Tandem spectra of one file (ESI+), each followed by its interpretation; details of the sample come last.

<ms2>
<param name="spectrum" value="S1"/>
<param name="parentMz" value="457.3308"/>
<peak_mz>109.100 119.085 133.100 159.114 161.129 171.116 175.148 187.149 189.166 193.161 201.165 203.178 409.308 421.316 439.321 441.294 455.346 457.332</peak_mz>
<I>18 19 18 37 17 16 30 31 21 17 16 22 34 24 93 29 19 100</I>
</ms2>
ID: The ion is C29H45O4+. RT = 312 s

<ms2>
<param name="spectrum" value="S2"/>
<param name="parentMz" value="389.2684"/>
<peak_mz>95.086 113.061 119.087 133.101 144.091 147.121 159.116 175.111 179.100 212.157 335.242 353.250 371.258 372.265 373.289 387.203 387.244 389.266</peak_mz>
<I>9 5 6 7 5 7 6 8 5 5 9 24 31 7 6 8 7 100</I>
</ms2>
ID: The ion is C24H37O4+. RT = 312 s

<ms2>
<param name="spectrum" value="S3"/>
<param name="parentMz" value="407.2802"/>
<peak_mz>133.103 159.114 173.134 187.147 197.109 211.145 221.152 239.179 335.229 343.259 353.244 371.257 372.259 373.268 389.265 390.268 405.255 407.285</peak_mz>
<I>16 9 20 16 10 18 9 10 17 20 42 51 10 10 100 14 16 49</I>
<assignment>"" "" "" "C14H19+" "" "" "C14H21O2+ loss of C10H18O3" "" "" "" "C24H33O2+ loss of 3 H2O" "C24H35O3+ loss of 2 H2O" "" "" "C24H37O4+ loss of H2O" "" "" ""</assignment>
</ms2>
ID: Tentative composition C24H39O5+. (p = 0.84). RT = 313 s

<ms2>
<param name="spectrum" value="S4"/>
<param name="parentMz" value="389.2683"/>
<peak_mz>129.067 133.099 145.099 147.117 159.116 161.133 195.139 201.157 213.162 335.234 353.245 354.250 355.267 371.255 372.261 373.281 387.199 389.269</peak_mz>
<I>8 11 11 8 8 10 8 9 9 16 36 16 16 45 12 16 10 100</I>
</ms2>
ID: The ion is C24H37O4+. RT = 314 s

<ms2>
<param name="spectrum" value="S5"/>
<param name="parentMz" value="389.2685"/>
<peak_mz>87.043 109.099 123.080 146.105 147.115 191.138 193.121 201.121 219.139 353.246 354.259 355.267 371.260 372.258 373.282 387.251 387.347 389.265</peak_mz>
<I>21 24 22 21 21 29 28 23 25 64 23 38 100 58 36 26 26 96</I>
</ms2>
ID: The ion is C24H37O4+. Much of the strong signal is not assigned to this ion. RT = 315 s

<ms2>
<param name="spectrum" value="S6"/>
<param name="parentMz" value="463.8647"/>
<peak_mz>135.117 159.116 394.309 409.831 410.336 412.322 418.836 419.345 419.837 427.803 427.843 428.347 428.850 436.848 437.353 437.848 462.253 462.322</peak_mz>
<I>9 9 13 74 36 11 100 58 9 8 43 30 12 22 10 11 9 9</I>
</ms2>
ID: Neutral losses: 2 H2O to 427.843, 3 H2O to 409.831. By mass alone: 159.116 C12H15+, 135.117 C10H15+. RT = 315 s

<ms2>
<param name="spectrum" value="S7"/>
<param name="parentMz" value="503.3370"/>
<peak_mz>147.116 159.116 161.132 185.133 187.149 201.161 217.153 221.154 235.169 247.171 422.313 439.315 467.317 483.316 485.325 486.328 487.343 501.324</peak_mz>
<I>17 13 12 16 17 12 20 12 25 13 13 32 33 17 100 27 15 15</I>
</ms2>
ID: Neutral losses: H2O to 485.325, 2 H2O to 467.317. By mass alone: 161.132 C12H17+, 159.116 C12H15+, 147.116 C11H15+. RT = 316 s

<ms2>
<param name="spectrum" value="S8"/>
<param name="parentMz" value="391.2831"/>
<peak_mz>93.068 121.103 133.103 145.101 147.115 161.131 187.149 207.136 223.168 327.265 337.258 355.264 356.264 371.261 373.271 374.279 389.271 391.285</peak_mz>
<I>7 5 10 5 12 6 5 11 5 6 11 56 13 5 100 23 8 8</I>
<assignment>"" "" "" "C11H13+" "C11H15+" "C12H17+" "" "C13H19O2+ loss of C11H20O2" "C14H23O2+ loss of C10H16O2" "C23H35O+ loss of CH2O2 + H2O" "" "" "" "" "C24H37O3+ loss of H2O" "C24H38O3+•" "" "precursor"</assignment>
</ms2>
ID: [M+H-H2O]+ of C24H40O5; a weak lead is cholic acid, CC(CCC(=O)O)C1CCC2C3C(O)CC4CC(O)CCC4(C)C3CC(O)C12C or something close to it. Class: Steroids and steroid derivatives. (p = 0.58). RT = 318 s.
Candidates, with the chance of each: 3beta-Hydroxy-11-oxo-5beta-cholan-24-oic Acid, CC(CCC(=O)O)C1CCC2C3CCC4CC(O)CCC4(C)C3C(=O)CC12C as [M+H]+: 0.06 | cholic acid, CC(CCC(=O)O)C1CCC2C3C(O)CC4CC(O)CCC4(C)C3CC(O)C12C as [M+H-H2O]+: 0.04 | 3a,7k-chenodeoxy-cholic-acid, CC(CCC(=O)O)C1CCC2C3C(=O)CC4CC(O)CCC4(C)C3CCC12C as [M+H]+: 0.04 | not listed: 0.86

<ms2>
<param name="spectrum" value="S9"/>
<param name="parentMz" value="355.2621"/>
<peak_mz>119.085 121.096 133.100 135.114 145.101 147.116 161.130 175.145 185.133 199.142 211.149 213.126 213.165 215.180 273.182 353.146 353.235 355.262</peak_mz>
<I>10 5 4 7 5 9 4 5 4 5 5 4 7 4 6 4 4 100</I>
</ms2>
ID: Tentative composition C24H35O2+. A better scan would help confirm this. RT = 322 s

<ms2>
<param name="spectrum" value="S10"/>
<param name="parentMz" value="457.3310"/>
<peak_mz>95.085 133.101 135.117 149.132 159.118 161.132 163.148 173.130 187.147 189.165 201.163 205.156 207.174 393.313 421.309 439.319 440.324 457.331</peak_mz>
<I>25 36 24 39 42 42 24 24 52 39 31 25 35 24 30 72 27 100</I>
<assignment>"C7H11+" "C10H13+" "" "C11H17+" "" "C12H17+" "C12H19+" "" "C14H19+" "" "C15H21+" "" "C14H23O+" "C28H41O+ loss of CH2O2 + H2O" "C29H41O2+ loss of 2 H2O" "C29H43O3+ loss of H2O" "" "precursor"</assignment>
</ms2>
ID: Ion C29H45O4+, likely [M+H]+ of C29H44O4; structure open. (p = 0.78). RT = 325 s

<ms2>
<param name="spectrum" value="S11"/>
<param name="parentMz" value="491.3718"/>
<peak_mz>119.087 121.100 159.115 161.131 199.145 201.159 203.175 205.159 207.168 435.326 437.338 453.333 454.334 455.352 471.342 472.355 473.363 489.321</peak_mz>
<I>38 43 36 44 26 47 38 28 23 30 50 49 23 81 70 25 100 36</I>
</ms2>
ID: The ion is C30H51O5+. RT = 326 s

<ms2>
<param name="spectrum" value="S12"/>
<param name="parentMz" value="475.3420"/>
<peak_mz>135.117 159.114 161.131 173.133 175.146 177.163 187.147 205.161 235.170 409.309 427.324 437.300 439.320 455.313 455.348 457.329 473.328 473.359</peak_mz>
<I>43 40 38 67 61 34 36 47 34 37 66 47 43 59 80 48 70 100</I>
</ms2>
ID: Tentative composition C29H47O5+. RT = 327 s

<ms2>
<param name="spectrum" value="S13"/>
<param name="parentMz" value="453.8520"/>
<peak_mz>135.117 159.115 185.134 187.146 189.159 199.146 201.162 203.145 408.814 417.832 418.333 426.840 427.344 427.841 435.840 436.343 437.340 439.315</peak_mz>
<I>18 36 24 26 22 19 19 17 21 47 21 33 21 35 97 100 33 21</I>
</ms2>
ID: Neutral losses: H2O to 435.840, HCN to 426.840, 2 H2O to 417.832. By mass alone: 135.117 C10H15+. RT = 330 s

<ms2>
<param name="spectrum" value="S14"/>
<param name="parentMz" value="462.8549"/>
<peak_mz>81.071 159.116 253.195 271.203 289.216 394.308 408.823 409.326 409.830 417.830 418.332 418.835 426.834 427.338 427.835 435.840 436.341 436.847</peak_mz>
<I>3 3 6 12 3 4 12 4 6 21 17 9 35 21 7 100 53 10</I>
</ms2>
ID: Neutral losses: 2 H2O to 426.834, 3 H2O to 408.823. RT = 330 s

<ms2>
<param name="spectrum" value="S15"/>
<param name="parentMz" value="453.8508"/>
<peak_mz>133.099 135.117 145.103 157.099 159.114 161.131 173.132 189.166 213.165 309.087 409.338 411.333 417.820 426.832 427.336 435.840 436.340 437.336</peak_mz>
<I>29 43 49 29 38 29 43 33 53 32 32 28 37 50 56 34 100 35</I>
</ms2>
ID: Neutral losses: H2O to 435.840. By mass alone: 173.132 C13H17+, 161.131 C12H17+. RT = 331 s

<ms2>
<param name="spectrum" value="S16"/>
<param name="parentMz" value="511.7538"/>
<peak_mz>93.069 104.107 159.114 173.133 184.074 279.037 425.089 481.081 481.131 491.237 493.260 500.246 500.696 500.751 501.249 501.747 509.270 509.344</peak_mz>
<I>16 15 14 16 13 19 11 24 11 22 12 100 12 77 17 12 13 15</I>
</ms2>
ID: By mass alone: 173.133 C13H17+, 104.107 C5H14NO+, 93.069 C7H9+. RT = 331 s

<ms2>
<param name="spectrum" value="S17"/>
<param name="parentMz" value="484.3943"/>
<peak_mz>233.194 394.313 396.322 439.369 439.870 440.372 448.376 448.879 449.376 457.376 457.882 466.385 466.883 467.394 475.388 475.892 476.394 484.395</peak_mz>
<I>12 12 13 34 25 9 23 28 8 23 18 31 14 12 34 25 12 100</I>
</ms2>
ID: Not annotated. RT = 334 s

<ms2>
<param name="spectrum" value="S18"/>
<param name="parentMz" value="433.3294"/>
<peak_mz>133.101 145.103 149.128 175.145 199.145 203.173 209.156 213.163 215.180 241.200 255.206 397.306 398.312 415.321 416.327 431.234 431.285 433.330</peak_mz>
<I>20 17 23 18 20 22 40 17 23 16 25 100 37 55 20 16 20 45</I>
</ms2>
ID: The ion is C27H45O4+. Much of the strong signal is not assigned to this ion. RT = 334 s

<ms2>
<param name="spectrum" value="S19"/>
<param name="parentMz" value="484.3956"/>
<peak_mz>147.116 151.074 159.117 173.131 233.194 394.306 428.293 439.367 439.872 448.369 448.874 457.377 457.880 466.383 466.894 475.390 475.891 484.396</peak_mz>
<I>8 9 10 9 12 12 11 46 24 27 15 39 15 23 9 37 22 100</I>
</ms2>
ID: Neutral losses: H2O to 466.383. By mass alone: 173.131 C13H17+, 159.117 C12H15+, 147.116 C11H15+. RT = 335 s

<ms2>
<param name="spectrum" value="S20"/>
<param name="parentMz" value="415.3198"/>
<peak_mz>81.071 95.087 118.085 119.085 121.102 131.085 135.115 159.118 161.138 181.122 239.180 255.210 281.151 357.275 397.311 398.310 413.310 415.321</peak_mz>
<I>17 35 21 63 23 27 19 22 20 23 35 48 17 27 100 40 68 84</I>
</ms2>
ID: The ion is C27H43O3+. RT = 336 s

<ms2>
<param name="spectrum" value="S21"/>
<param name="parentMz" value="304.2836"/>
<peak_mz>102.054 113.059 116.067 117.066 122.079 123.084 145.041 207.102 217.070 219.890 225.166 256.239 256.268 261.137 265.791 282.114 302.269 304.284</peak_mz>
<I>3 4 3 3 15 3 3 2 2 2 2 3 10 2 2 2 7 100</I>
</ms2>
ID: Tentative composition C17H38NO3+. RT = 337 s

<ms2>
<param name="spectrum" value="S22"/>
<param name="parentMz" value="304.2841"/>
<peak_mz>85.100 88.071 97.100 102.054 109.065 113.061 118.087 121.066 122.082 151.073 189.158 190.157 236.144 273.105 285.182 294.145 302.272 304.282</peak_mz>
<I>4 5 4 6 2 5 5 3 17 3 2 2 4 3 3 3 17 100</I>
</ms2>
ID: Tentative composition C17H38NO3+. RT = 338 s

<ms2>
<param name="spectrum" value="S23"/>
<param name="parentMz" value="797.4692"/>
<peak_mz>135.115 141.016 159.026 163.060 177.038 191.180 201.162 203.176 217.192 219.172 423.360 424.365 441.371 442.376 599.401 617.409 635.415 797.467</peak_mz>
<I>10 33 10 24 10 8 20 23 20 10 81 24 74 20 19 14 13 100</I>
<assignment>"C10H15+" "" "" "C6H11O5+" "C6H9O6+" "C14H23+" "C15H21+" "" "" "C15H23O+" "C30H47O+" "" "C30H49O2+" "" "C29H59O12+ loss of C13H10O2" "C29H61O13+ loss of C13H8O" "C36H59O9+ loss of C6H10O5" "precursor"</assignment>
</ms2>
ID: [M+H]+ of C42H68O14; a weak lead is Soyasaponin III, CC1(C)CC(O)C2(C)CCC3(C)C(=CCC4C5(C)CCC(OC6OC(C(=O)O)C(O)C(O)C6OC6OC(CO)C(O)C(O)C6O)C(C)(CO)C5CCC43C)C2C1 or something close to it. Class: Prenol lipids. (p = 0.66). RT = 338 s.
Candidates for C42H68O14 [M+H]+, with the chance of each: Soyasaponin III, CC1(C)CC(O)C2(C)CCC3(C)C(=CCC4C5(C)CCC(OC6OC(C(=O)O)C(O)C(O)C6OC6OC(CO)C(O)C(O)C6O)C(C)(CO)C5CCC43C)C2C1: 0.66 | CC1(C)CC2C3=CCC4C5(C)CCC(OC6OC(C(=O)O)C(O)C(O)C6OC6OC(CO)C(O)C(O)C6O)C(C)(CO)C5CCC4(C)C3(C)CCC2(C)CC1O: 0.07 | not listed: 0.27

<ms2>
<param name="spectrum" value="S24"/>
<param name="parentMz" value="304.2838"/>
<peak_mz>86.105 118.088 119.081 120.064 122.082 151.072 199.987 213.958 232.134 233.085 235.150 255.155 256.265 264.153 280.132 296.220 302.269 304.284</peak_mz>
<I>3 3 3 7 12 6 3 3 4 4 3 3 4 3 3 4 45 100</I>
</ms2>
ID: Tentative composition C17H38NO3+. RT = 339 s

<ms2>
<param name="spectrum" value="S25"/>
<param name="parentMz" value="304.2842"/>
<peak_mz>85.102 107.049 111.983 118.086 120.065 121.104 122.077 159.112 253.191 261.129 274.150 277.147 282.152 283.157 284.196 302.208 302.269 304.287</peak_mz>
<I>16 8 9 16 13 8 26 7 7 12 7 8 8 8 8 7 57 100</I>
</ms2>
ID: By mass alone: 120.065 C4H10NO3+, 118.086 C5H12NO2+. RT = 340 s

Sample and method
Sample origin: Mus musculus
Mass spectrometer: maXis
Preparation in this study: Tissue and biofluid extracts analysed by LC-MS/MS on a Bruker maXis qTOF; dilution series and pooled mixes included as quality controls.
Run details: material: feces
Dataset: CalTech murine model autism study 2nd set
